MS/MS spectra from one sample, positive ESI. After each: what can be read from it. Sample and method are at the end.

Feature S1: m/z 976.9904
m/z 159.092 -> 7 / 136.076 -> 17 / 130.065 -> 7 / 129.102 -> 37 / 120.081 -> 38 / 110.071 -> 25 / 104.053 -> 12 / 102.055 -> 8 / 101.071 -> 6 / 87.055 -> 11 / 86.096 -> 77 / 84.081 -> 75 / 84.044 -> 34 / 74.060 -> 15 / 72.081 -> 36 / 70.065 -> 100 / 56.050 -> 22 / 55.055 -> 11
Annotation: Low-mass fragments fit 159.092 C10H11N2+, 130.065 C9H8N+, 110.071 C5H8N3+, 102.055 C4H8NO2+, 101.071 C4H9N2O+, 87.055 C3H7N2O+, 86.096 C5H12N+, 84.081 C5H10N+, 84.044 C4H6NO+, 74.060 C3H8NO+, 72.081 C4H10N+, 70.065 C4H8N+, 56.050 C3H6N+, 55.055 C4H7+. Often a marker: 110.071 (histidine immonium), 86.096 (leucine or isoleucine immonium), 84.081 (lysine or pipecolate immonium); isomers are possible. No formula scored well. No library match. RT = 5.2 min

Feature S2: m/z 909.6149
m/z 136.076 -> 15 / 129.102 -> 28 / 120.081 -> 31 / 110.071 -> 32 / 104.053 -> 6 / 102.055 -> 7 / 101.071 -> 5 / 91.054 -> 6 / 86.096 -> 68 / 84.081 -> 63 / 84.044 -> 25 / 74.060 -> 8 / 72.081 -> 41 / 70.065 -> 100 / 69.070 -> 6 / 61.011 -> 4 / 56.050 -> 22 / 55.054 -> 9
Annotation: Low-mass fragments fit 110.071 C5H8N3+, 102.055 C4H8NO2+, 101.071 C4H9N2O+, 91.054 C7H7+, 86.096 C5H12N+, 84.081 C5H10N+, 84.044 C4H6NO+, 74.060 C3H8NO+, 72.081 C4H10N+, 70.065 C4H8N+, 69.070 C5H9+, 56.050 C3H6N+, 55.054 C4H7+. Often a marker: 110.071 (histidine immonium), 86.096 (leucine or isoleucine immonium), 84.081 (lysine or pipecolate immonium); isomers are possible. No formula scored well. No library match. RT = 5.2 min

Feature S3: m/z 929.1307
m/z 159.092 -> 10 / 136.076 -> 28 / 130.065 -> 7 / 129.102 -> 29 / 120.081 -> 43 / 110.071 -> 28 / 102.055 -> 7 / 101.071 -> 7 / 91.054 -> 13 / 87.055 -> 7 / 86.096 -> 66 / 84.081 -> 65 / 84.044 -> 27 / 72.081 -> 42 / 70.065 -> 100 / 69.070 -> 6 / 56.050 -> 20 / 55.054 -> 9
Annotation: Low-mass fragments fit 159.092 C10H11N2+, 130.065 C9H8N+, 110.071 C5H8N3+, 102.055 C4H8NO2+, 101.071 C4H9N2O+, 91.054 C7H7+, 87.055 C3H7N2O+, 86.096 C5H12N+, 84.081 C5H10N+, 84.044 C4H6NO+, 72.081 C4H10N+, 70.065 C4H8N+, 69.070 C5H9+, 56.050 C3H6N+, 55.054 C4H7+. Often a marker: 110.071 (histidine immonium), 86.096 (leucine or isoleucine immonium), 84.081 (lysine or pipecolate immonium); isomers are possible. No formula scored well. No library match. RT = 5.2 min

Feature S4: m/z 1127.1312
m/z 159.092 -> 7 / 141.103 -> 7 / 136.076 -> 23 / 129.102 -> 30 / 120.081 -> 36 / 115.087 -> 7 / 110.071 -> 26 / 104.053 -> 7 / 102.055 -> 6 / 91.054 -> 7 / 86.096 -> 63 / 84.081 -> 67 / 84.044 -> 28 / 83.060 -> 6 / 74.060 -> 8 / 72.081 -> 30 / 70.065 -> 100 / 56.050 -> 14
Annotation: Low-mass fragments fit 159.092 C10H11N2+, 141.103 C7H13N2O+, 115.087 C5H11N2O+, 110.071 C5H8N3+, 102.055 C4H8NO2+, 91.054 C7H7+, 86.096 C5H12N+, 84.081 C5H10N+, 84.044 C4H6NO+, 83.060 C4H7N2+, 74.060 C3H8NO+, 72.081 C4H10N+, 70.065 C4H8N+, 56.050 C3H6N+. Often a marker: 110.071 (histidine immonium), 86.096 (leucine or isoleucine immonium), 84.081 (lysine or pipecolate immonium); isomers are possible. No formula scored well. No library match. RT = 5.2 min

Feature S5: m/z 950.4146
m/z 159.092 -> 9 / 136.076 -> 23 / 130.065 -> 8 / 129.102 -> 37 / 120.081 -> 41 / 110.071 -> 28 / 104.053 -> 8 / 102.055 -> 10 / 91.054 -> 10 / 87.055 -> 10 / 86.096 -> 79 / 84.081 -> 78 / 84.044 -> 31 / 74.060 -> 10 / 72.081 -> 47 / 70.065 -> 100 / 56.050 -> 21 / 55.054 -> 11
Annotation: Low-mass fragments fit 159.092 C10H11N2+, 130.065 C9H8N+, 110.071 C5H8N3+, 102.055 C4H8NO2+, 91.054 C7H7+, 87.055 C3H7N2O+, 86.096 C5H12N+, 84.081 C5H10N+, 84.044 C4H6NO+, 74.060 C3H8NO+, 72.081 C4H10N+, 70.065 C4H8N+, 56.050 C3H6N+, 55.054 C4H7+. Often a marker: 110.071 (histidine immonium), 86.096 (leucine or isoleucine immonium), 84.081 (lysine or pipecolate immonium); isomers are possible. No formula scored well. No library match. RT = 5.2 min

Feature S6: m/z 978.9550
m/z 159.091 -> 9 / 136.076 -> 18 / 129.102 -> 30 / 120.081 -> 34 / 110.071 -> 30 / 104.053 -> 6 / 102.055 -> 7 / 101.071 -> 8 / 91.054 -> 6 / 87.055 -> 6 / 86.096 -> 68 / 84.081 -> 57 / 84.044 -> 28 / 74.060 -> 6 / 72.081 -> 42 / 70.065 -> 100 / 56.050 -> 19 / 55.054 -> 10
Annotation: Low-mass fragments fit 159.091 C10H11N2+, 110.071 C5H8N3+, 102.055 C4H8NO2+, 101.071 C4H9N2O+, 91.054 C7H7+, 87.055 C3H7N2O+, 86.096 C5H12N+, 84.081 C5H10N+, 84.044 C4H6NO+, 74.060 C3H8NO+, 72.081 C4H10N+, 70.065 C4H8N+, 56.050 C3H6N+, 55.054 C4H7+. Often a marker: 110.071 (histidine immonium), 86.096 (leucine or isoleucine immonium), 84.081 (lysine or pipecolate immonium); isomers are possible. No formula scored well. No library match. RT = 5.2 min

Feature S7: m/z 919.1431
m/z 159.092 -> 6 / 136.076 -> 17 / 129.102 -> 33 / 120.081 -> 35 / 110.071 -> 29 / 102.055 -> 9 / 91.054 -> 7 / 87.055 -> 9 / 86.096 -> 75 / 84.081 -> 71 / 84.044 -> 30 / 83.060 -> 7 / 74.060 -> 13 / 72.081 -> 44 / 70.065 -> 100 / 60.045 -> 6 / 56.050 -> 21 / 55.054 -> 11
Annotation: Low-mass fragments fit 159.092 C10H11N2+, 110.071 C5H8N3+, 102.055 C4H8NO2+, 91.054 C7H7+, 87.055 C3H7N2O+, 86.096 C5H12N+, 84.081 C5H10N+, 84.044 C4H6NO+, 83.060 C4H7N2+, 74.060 C3H8NO+, 72.081 C4H10N+, 70.065 C4H8N+, 60.045 C2H6NO+, 56.050 C3H6N+, 55.054 C4H7+. Often a marker: 110.071 (histidine immonium), 86.096 (leucine or isoleucine immonium), 84.081 (lysine or pipecolate immonium); isomers are possible. No formula scored well. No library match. RT = 5.1 min

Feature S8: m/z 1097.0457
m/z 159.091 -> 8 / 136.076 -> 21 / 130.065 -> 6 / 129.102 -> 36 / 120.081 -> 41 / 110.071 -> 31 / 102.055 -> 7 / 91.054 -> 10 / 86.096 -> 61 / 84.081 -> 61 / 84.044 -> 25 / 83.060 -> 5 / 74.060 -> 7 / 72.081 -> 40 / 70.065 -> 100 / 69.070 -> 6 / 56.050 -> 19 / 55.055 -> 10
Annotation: Low-mass fragments fit 159.091 C10H11N2+, 130.065 C9H8N+, 110.071 C5H8N3+, 102.055 C4H8NO2+, 91.054 C7H7+, 86.096 C5H12N+, 84.081 C5H10N+, 84.044 C4H6NO+, 83.060 C4H7N2+, 74.060 C3H8NO+, 72.081 C4H10N+, 70.065 C4H8N+, 69.070 C5H9+, 56.050 C3H6N+, 55.055 C4H7+. Often a marker: 110.071 (histidine immonium), 86.096 (leucine or isoleucine immonium), 84.081 (lysine or pipecolate immonium); isomers are possible. No formula scored well. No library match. RT = 5.1 min

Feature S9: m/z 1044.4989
m/z 159.091 -> 10 / 136.076 -> 27 / 129.102 -> 36 / 120.081 -> 36 / 110.071 -> 30 / 102.055 -> 10 C4H8NO2+ / 101.071 -> 8 / 91.054 -> 12 C7H7+ / 87.055 -> 7 / 86.096 -> 67 C5H12N+ / 84.081 -> 71 C5H10N+ / 84.044 -> 31 C4H6NO+ / 74.060 -> 7 C3H8NO+ / 72.081 -> 41 C4H10N+ / 70.065 -> 100 C4H8N+ / 69.070 -> 7 C5H9+ / 56.050 -> 21 C3H6N+ / 55.054 -> 9 C4H7+
Annotation: Tentative composition C48H79NNaO22+. This ion alone may not settle the call. (p = 0.53). RT = 5.1 min

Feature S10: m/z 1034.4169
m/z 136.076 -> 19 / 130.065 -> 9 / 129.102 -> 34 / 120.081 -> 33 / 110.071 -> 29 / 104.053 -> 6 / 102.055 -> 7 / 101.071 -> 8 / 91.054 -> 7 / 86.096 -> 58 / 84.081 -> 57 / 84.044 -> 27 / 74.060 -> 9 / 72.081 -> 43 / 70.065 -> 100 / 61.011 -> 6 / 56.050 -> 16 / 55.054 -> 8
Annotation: Low-mass fragments fit 130.065 C9H8N+, 110.071 C5H8N3+, 102.055 C4H8NO2+, 101.071 C4H9N2O+, 91.054 C7H7+, 86.096 C5H12N+, 84.081 C5H10N+, 84.044 C4H6NO+, 74.060 C3H8NO+, 72.081 C4H10N+, 70.065 C4H8N+, 56.050 C3H6N+, 55.054 C4H7+. Often a marker: 110.071 (histidine immonium), 86.096 (leucine or isoleucine immonium), 84.081 (lysine or pipecolate immonium); isomers are possible. No formula scored well. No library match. RT = 5.1 min

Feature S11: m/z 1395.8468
m/z 913.745 -> 7 / 789.536 -> 7 / 455.437 -> 7 C31H55N2+ / 138.055 -> 6 C7H8NO2+ / 136.076 -> 15 / 130.065 -> 7 C9H8N+ / 129.102 -> 27 / 120.081 -> 27 / 110.071 -> 33 C5H8N3+ / 91.055 -> 9 C7H7+ / 86.096 -> 42 C5H12N+ / 84.081 -> 52 C5H10N+ / 84.044 -> 24 C4H6NO+ / 83.060 -> 12 C4H7N2+ / 74.060 -> 8 C3H8NO+ / 72.081 -> 17 C4H10N+ / 70.065 -> 100 C4H8N+ / 56.050 -> 17 C3H6N+
Annotation: Tentative composition C65H115N14O19+. (p = 0.81). RT = 5.1 min

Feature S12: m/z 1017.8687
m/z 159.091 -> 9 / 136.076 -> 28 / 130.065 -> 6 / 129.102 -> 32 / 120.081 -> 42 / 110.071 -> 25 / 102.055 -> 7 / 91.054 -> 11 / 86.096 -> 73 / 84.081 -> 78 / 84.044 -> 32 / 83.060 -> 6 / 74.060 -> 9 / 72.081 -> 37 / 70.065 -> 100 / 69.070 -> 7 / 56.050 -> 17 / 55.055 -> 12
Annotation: Low-mass fragments fit 159.091 C10H11N2+, 130.065 C9H8N+, 110.071 C5H8N3+, 102.055 C4H8NO2+, 91.054 C7H7+, 86.096 C5H12N+, 84.081 C5H10N+, 84.044 C4H6NO+, 83.060 C4H7N2+, 74.060 C3H8NO+, 72.081 C4H10N+, 70.065 C4H8N+, 69.070 C5H9+, 56.050 C3H6N+, 55.055 C4H7+. Often a marker: 110.071 (histidine immonium), 86.096 (leucine or isoleucine immonium), 84.081 (lysine or pipecolate immonium); isomers are possible. No formula scored well. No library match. RT = 5.1 min

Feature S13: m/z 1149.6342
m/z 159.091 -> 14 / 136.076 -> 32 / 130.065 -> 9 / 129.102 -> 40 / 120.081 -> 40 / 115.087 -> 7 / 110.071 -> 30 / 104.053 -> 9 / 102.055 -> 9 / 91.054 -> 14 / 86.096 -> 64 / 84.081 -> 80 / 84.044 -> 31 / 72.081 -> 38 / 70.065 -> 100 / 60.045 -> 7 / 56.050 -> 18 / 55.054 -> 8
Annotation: Low-mass fragments fit 159.091 C10H11N2+, 130.065 C9H8N+, 115.087 C5H11N2O+, 110.071 C5H8N3+, 102.055 C4H8NO2+, 91.054 C7H7+, 86.096 C5H12N+, 84.081 C5H10N+, 84.044 C4H6NO+, 72.081 C4H10N+, 70.065 C4H8N+, 60.045 C2H6NO+, 56.050 C3H6N+, 55.054 C4H7+. Often a marker: 110.071 (histidine immonium), 86.096 (leucine or isoleucine immonium), 84.081 (lysine or pipecolate immonium); isomers are possible. No formula scored well. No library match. RT = 5.1 min

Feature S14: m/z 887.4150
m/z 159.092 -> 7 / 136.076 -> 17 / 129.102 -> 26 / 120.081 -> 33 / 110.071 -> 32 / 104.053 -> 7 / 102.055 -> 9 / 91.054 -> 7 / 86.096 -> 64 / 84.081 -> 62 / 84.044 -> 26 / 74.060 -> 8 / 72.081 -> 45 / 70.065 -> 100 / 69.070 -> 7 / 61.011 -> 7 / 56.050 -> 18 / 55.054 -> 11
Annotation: Low-mass fragments fit 159.092 C10H11N2+, 110.071 C5H8N3+, 102.055 C4H8NO2+, 91.054 C7H7+, 86.096 C5H12N+, 84.081 C5H10N+, 84.044 C4H6NO+, 74.060 C3H8NO+, 72.081 C4H10N+, 70.065 C4H8N+, 69.070 C5H9+, 56.050 C3H6N+, 55.054 C4H7+. Often a marker: 110.071 (histidine immonium), 86.096 (leucine or isoleucine immonium), 84.081 (lysine or pipecolate immonium); isomers are possible. No formula scored well. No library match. RT = 5.1 min

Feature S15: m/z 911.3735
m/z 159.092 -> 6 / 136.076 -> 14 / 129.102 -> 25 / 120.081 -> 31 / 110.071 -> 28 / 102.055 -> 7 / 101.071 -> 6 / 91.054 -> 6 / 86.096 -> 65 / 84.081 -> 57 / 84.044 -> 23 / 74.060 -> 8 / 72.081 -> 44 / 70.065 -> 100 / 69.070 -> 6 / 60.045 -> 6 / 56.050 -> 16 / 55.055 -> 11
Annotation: Low-mass fragments fit 159.092 C10H11N2+, 110.071 C5H8N3+, 102.055 C4H8NO2+, 101.071 C4H9N2O+, 91.054 C7H7+, 86.096 C5H12N+, 84.081 C5H10N+, 84.044 C4H6NO+, 74.060 C3H8NO+, 72.081 C4H10N+, 70.065 C4H8N+, 69.070 C5H9+, 60.045 C2H6NO+, 56.050 C3H6N+, 55.055 C4H7+. Often a marker: 110.071 (histidine immonium), 86.096 (leucine or isoleucine immonium), 84.081 (lysine or pipecolate immonium); isomers are possible. No formula scored well. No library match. RT = 5.1 min

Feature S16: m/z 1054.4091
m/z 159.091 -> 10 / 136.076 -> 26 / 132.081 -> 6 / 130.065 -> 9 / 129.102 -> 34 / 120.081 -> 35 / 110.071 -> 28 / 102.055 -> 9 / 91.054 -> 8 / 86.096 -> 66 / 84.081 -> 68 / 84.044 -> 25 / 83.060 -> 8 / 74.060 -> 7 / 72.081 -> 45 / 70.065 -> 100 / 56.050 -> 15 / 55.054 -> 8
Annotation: Low-mass fragments fit 159.091 C10H11N2+, 132.081 C9H10N+, 130.065 C9H8N+, 110.071 C5H8N3+, 102.055 C4H8NO2+, 91.054 C7H7+, 86.096 C5H12N+, 84.081 C5H10N+, 84.044 C4H6NO+, 83.060 C4H7N2+, 74.060 C3H8NO+, 72.081 C4H10N+, 70.065 C4H8N+, 56.050 C3H6N+, 55.054 C4H7+. Often a marker: 110.071 (histidine immonium), 86.096 (leucine or isoleucine immonium), 84.081 (lysine or pipecolate immonium); isomers are possible. No formula scored well. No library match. RT = 5.1 min

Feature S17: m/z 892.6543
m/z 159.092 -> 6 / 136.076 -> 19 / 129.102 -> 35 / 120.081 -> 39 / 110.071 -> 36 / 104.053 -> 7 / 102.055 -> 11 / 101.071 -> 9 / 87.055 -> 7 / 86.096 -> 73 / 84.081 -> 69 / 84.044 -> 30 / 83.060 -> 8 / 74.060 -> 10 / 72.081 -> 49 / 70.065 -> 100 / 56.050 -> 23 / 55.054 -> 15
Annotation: Low-mass fragments fit 159.092 C10H11N2+, 110.071 C5H8N3+, 102.055 C4H8NO2+, 101.071 C4H9N2O+, 87.055 C3H7N2O+, 86.096 C5H12N+, 84.081 C5H10N+, 84.044 C4H6NO+, 83.060 C4H7N2+, 74.060 C3H8NO+, 72.081 C4H10N+, 70.065 C4H8N+, 56.050 C3H6N+, 55.054 C4H7+. Often a marker: 110.071 (histidine immonium), 86.096 (leucine or isoleucine immonium), 84.081 (lysine or pipecolate immonium); isomers are possible. No formula scored well. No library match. RT = 5.1 min

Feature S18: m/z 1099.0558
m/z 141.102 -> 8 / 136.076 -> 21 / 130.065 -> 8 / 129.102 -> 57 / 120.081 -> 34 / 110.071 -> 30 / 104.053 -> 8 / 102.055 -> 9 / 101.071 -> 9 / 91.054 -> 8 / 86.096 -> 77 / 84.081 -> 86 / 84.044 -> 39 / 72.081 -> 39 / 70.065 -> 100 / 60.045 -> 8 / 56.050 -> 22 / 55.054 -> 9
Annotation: Low-mass fragments fit 141.102 C7H13N2O+, 130.065 C9H8N+, 110.071 C5H8N3+, 102.055 C4H8NO2+, 101.071 C4H9N2O+, 91.054 C7H7+, 86.096 C5H12N+, 84.081 C5H10N+, 84.044 C4H6NO+, 72.081 C4H10N+, 70.065 C4H8N+, 60.045 C2H6NO+, 56.050 C3H6N+, 55.054 C4H7+. Often a marker: 110.071 (histidine immonium), 86.096 (leucine or isoleucine immonium), 84.081 (lysine or pipecolate immonium); isomers are possible. No formula scored well. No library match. RT = 5.1 min

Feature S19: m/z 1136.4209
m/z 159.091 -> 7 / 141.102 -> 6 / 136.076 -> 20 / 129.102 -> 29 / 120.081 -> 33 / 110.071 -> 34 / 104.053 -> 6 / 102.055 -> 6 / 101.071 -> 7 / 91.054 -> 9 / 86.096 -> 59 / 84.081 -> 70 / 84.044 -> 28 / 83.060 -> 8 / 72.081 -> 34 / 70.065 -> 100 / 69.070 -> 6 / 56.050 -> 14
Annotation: Low-mass fragments fit 159.091 C10H11N2+, 141.102 C7H13N2O+, 110.071 C5H8N3+, 102.055 C4H8NO2+, 101.071 C4H9N2O+, 91.054 C7H7+, 86.096 C5H12N+, 84.081 C5H10N+, 84.044 C4H6NO+, 83.060 C4H7N2+, 72.081 C4H10N+, 70.065 C4H8N+, 69.070 C5H9+, 56.050 C3H6N+. Often a marker: 110.071 (histidine immonium), 86.096 (leucine or isoleucine immonium), 84.081 (lysine or pipecolate immonium); isomers are possible. No formula scored well. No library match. RT = 5.2 min

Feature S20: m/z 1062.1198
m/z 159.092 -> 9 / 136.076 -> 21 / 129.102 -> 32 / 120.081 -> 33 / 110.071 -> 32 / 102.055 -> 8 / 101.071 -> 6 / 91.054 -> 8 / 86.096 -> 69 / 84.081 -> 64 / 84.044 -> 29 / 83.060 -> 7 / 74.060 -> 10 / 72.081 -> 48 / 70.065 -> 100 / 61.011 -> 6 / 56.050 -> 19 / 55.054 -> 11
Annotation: Low-mass fragments fit 159.092 C10H11N2+, 110.071 C5H8N3+, 102.055 C4H8NO2+, 101.071 C4H9N2O+, 91.054 C7H7+, 86.096 C5H12N+, 84.081 C5H10N+, 84.044 C4H6NO+, 83.060 C4H7N2+, 74.060 C3H8NO+, 72.081 C4H10N+, 70.065 C4H8N+, 56.050 C3H6N+, 55.054 C4H7+. Often a marker: 110.071 (histidine immonium), 86.096 (leucine or isoleucine immonium), 84.081 (lysine or pipecolate immonium); isomers are possible. No formula scored well. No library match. RT = 5.2 min

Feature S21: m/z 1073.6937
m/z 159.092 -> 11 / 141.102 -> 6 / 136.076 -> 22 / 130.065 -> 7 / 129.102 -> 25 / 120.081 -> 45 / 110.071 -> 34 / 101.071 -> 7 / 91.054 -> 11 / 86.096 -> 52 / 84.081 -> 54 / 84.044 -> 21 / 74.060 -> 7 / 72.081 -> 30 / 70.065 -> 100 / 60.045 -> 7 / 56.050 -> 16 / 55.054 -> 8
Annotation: Low-mass fragments fit 159.092 C10H11N2+, 141.102 C7H13N2O+, 130.065 C9H8N+, 110.071 C5H8N3+, 101.071 C4H9N2O+, 91.054 C7H7+, 86.096 C5H12N+, 84.081 C5H10N+, 84.044 C4H6NO+, 74.060 C3H8NO+, 72.081 C4H10N+, 70.065 C4H8N+, 60.045 C2H6NO+, 56.050 C3H6N+, 55.054 C4H7+. Often a marker: 110.071 (histidine immonium), 86.096 (leucine or isoleucine immonium), 84.081 (lysine or pipecolate immonium); isomers are possible. No formula scored well. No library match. RT = 5.1 min

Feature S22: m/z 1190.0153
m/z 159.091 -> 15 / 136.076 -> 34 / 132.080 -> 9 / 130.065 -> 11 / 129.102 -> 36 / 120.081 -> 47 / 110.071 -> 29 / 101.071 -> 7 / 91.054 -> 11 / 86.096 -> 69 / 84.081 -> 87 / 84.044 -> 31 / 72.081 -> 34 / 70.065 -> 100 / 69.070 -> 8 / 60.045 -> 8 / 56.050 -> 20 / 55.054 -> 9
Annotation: Low-mass fragments fit 159.091 C10H11N2+, 132.080 C9H10N+, 130.065 C9H8N+, 110.071 C5H8N3+, 101.071 C4H9N2O+, 91.054 C7H7+, 86.096 C5H12N+, 84.081 C5H10N+, 84.044 C4H6NO+, 72.081 C4H10N+, 70.065 C4H8N+, 69.070 C5H9+, 60.045 C2H6NO+, 56.050 C3H6N+, 55.054 C4H7+. Often a marker: 159.091 (tryptophan immonium), 110.071 (histidine immonium), 86.096 (leucine or isoleucine immonium); isomers are possible. No formula scored well. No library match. RT = 5.1 min

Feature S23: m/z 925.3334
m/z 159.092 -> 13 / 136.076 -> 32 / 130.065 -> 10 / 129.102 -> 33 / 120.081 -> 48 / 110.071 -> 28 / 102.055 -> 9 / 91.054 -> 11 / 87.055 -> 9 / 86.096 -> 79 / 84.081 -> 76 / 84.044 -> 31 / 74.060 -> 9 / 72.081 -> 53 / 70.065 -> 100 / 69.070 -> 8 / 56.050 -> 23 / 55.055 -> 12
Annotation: Low-mass fragments fit 159.092 C10H11N2+, 130.065 C9H8N+, 110.071 C5H8N3+, 102.055 C4H8NO2+, 91.054 C7H7+, 87.055 C3H7N2O+, 86.096 C5H12N+, 84.081 C5H10N+, 84.044 C4H6NO+, 74.060 C3H8NO+, 72.081 C4H10N+, 70.065 C4H8N+, 69.070 C5H9+, 56.050 C3H6N+, 55.055 C4H7+. Often a marker: 110.071 (histidine immonium), 86.096 (leucine or isoleucine immonium), 84.081 (lysine or pipecolate immonium); isomers are possible. No formula scored well. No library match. RT = 5.2 min

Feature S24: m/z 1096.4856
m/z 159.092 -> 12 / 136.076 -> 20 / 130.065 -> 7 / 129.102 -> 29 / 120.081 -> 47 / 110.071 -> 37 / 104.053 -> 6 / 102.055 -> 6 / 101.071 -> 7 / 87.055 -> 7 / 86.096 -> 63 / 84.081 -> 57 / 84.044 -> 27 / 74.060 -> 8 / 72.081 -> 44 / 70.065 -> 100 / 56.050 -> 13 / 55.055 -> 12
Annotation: Low-mass fragments fit 159.092 C10H11N2+, 130.065 C9H8N+, 110.071 C5H8N3+, 102.055 C4H8NO2+, 101.071 C4H9N2O+, 87.055 C3H7N2O+, 86.096 C5H12N+, 84.081 C5H10N+, 84.044 C4H6NO+, 74.060 C3H8NO+, 72.081 C4H10N+, 70.065 C4H8N+, 56.050 C3H6N+, 55.055 C4H7+. Often a marker: 110.071 (histidine immonium), 86.096 (leucine or isoleucine immonium), 84.081 (lysine or pipecolate immonium); isomers are possible. No formula scored well. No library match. RT = 5.1 min

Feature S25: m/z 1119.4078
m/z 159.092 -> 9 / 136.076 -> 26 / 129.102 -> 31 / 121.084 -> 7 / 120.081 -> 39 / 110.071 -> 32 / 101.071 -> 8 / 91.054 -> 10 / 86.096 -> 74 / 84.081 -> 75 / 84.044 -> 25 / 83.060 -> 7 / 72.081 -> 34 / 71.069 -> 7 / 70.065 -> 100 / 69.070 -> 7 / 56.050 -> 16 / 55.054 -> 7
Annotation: Low-mass fragments fit 159.092 C10H11N2+, 110.071 C5H8N3+, 101.071 C4H9N2O+, 91.054 C7H7+, 86.096 C5H12N+, 84.081 C5H10N+, 84.044 C4H6NO+, 83.060 C4H7N2+, 72.081 C4H10N+, 70.065 C4H8N+, 69.070 C5H9+, 56.050 C3H6N+, 55.054 C4H7+. Often a marker: 110.071 (histidine immonium), 86.096 (leucine or isoleucine immonium), 84.081 (lysine or pipecolate immonium); isomers are possible. No formula scored well. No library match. RT = 5.2 min

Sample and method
Organism or sample type: Mus musculus
Acquired on: Q Exactive
Study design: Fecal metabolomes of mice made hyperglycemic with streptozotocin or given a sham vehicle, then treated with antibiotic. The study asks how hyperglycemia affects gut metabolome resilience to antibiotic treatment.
Method: Q Exactive
Strain: C57BL/6J
Material: feces
Project: Hyperglycemic Gut Antibiotic Resilience
MassIVE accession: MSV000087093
